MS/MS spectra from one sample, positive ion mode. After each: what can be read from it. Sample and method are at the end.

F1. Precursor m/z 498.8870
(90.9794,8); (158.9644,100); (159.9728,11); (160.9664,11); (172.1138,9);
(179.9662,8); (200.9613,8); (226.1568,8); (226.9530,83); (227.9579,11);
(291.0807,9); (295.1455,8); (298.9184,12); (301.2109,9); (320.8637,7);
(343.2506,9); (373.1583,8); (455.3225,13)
Reads as inorganic or metal-containing ion. A better scan would help confirm this. Confidence 0.78. Elutes at 591 s.

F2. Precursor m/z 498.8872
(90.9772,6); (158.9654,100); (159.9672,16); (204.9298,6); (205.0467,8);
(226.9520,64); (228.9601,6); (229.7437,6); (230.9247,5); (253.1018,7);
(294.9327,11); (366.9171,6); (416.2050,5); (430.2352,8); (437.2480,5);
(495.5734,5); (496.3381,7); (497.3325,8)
Reads as inorganic or metal-containing ion. Confidence 0.80. Elutes at 628 s.

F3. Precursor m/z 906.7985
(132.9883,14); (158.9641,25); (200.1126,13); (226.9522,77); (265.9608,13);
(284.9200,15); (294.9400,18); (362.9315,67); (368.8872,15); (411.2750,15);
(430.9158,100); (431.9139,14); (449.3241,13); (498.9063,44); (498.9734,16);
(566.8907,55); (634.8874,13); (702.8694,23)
Reads as salt cluster ion (C10H15O27S2Na12+). A better scan would help confirm this. Confidence 0.67. Elutes at 641 s.

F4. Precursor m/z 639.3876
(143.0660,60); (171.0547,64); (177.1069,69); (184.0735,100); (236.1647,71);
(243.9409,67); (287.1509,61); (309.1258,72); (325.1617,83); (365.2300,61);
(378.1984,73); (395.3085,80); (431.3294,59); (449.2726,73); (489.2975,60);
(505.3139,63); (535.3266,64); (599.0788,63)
Ion formula probably C34H57NO8P+. What was isolated is the M+1 isotope of that ion. Elutes at 409 s.

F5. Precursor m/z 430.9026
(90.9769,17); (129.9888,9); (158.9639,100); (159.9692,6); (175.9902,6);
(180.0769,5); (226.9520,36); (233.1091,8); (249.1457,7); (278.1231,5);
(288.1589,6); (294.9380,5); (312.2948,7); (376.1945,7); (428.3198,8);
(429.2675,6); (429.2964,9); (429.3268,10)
Reads as inorganic or metal-containing ion. Confidence 0.80. Elutes at 654 s.

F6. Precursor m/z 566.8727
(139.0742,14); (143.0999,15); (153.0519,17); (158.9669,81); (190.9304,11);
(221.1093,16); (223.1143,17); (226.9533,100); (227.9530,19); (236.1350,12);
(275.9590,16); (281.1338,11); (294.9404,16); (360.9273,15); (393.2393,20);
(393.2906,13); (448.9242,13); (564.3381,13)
Reads as inorganic or metal-containing ion. A better scan would help confirm this. Confidence 0.75. Elutes at 563 s.

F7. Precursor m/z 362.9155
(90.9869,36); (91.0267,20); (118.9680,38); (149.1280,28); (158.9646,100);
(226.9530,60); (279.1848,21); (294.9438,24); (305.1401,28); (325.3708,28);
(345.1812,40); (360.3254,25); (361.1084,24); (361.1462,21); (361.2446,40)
Reads as inorganic or metal-containing ion. A better scan would help confirm this. Confidence 0.76. Elutes at 550 s.

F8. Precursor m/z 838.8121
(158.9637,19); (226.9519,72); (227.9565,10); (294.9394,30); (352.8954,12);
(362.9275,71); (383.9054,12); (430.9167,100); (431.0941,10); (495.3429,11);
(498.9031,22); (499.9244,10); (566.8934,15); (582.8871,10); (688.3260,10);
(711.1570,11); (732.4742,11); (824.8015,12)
Reads as salt cluster ion (C9H11N2O25Na11K+). A better scan would help confirm this. Confidence 0.67. Elutes at 626 s.

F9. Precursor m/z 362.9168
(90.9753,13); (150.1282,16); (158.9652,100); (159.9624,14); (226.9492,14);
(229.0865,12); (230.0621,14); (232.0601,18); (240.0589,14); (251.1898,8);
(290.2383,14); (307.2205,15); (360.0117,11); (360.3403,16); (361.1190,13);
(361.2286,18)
Reads as inorganic or metal-containing ion. A better scan would help confirm this. Confidence 0.65. Elutes at 619 s.

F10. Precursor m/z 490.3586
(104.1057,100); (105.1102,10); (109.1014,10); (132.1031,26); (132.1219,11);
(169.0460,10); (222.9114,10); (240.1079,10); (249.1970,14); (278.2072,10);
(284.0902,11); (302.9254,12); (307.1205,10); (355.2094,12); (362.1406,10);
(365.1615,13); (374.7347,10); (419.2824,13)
Ion formula probably C29H48NO5+. A better scan would help confirm this. Confidence 0.60. Elutes at 386 s.
Peak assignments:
104.1057: C5H14NO+
109.1014: C8H13+
132.1031: C6H14NO2+

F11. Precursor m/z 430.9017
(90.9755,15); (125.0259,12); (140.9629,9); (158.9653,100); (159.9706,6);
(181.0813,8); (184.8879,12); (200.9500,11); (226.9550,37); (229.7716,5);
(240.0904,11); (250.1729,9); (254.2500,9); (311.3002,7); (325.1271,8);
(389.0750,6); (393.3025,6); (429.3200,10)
Reads as inorganic or metal-containing ion. Confidence 0.80. Elutes at 591 s.

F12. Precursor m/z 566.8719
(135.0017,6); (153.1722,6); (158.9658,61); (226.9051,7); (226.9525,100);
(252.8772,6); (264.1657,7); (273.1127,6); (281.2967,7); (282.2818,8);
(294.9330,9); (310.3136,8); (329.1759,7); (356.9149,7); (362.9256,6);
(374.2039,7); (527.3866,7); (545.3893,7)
Reads as inorganic or metal-containing ion. A better scan would help confirm this. Confidence 0.70. Elutes at 596 s.

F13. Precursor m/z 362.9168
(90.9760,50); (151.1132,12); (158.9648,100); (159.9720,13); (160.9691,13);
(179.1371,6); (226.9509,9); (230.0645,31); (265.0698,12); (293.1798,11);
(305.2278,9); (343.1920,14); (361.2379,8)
Reads as inorganic or metal-containing ion. A better scan would help confirm this. Confidence 0.54. Elutes at 589 s.

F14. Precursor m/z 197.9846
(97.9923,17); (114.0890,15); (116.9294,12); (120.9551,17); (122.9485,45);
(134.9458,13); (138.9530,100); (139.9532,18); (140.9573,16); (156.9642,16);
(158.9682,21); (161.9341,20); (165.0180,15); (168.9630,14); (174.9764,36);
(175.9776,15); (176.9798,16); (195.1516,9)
Reads as inorganic or metal-containing ion. A better scan would help confirm this. Confidence 0.64. Elutes at 273 s.

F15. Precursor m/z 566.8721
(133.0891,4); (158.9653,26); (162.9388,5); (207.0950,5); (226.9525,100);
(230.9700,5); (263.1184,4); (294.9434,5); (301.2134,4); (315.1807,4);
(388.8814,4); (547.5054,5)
Reads as inorganic or metal-containing ion. A better scan would help confirm this. Confidence 0.74. Elutes at 627 s.

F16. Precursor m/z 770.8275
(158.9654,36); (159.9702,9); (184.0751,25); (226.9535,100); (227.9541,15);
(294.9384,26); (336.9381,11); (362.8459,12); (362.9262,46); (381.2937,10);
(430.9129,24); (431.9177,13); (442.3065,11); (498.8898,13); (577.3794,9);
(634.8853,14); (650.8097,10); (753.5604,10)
Reads as salt cluster ion (C8H13O23S2Na10+). A better scan would help confirm this. Confidence 0.78. Elutes at 603 s.

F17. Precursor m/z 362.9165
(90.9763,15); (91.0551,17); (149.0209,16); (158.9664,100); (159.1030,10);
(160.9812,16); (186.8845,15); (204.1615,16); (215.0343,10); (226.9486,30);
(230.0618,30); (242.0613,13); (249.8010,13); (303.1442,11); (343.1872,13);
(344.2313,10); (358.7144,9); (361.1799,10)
Reads as inorganic or metal-containing ion. A better scan would help confirm this. Confidence 0.75. Elutes at 655 s.

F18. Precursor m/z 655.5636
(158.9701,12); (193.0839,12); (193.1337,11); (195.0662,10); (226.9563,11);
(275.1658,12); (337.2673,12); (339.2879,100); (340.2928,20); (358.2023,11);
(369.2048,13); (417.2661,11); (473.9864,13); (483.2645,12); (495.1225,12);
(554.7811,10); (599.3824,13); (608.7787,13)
Ion formula probably C43H75O4+. Elutes at 490 s.

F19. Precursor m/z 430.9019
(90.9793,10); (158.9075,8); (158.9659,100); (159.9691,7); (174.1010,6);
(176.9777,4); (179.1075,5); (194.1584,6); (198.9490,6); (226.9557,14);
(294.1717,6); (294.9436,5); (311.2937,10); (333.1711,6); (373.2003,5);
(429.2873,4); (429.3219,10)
Reads as inorganic or metal-containing ion. A better scan would help confirm this. Confidence 0.51. Elutes at 624 s.

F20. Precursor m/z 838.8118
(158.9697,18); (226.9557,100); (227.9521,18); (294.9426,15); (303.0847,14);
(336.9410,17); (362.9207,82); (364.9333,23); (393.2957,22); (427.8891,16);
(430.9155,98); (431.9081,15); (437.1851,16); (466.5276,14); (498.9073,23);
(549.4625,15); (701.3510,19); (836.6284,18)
Reads as salt cluster ion (C9H11N2O25Na11K+). A better scan would help confirm this. Confidence 0.68. Elutes at 594 s.

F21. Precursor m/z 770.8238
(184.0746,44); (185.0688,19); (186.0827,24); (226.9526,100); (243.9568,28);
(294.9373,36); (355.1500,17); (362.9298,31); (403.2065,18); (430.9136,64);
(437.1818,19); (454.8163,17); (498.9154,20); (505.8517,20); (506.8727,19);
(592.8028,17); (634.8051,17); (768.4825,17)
Reads as salt cluster ion (C8H13O23S2Na10+). A better scan would help confirm this. Confidence 0.59. Elutes at 567 s.

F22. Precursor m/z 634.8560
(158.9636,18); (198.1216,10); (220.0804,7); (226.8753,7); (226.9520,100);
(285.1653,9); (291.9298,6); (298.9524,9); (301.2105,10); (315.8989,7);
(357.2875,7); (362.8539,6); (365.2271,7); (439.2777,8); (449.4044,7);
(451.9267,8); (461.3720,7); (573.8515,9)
Reads as inorganic or metal-containing ion. A better scan would help confirm this. Confidence 0.78. Elutes at 578 s.

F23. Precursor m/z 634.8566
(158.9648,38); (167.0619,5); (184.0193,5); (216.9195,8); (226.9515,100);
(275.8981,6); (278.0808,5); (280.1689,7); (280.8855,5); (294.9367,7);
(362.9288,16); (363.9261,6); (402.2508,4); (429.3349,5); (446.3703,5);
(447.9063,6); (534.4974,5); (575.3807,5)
Reads as inorganic or metal-containing ion. A better scan would help confirm this. Confidence 0.77. Elutes at 611 s.

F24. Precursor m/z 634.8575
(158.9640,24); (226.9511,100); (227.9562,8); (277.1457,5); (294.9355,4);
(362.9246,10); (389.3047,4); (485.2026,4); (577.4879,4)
Reads as inorganic or metal-containing ion. Confidence 0.80. Elutes at 645 s.

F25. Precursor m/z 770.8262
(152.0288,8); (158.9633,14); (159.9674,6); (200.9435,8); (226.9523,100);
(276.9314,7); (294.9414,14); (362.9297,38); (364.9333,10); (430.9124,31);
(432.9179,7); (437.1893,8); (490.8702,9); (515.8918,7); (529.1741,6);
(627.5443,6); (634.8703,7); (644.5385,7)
Reads as salt cluster ion (C8H13O23S2Na10+). A better scan would help confirm this. Confidence 0.82. Elutes at 634 s.

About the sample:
Organism or sample type: Acropora yongei
Acquired on: maXis
Method: C18 UPLC, positive ESI, maXis Q-TOF
Material: coral tissue extract
Extract: 70% methanol
Title: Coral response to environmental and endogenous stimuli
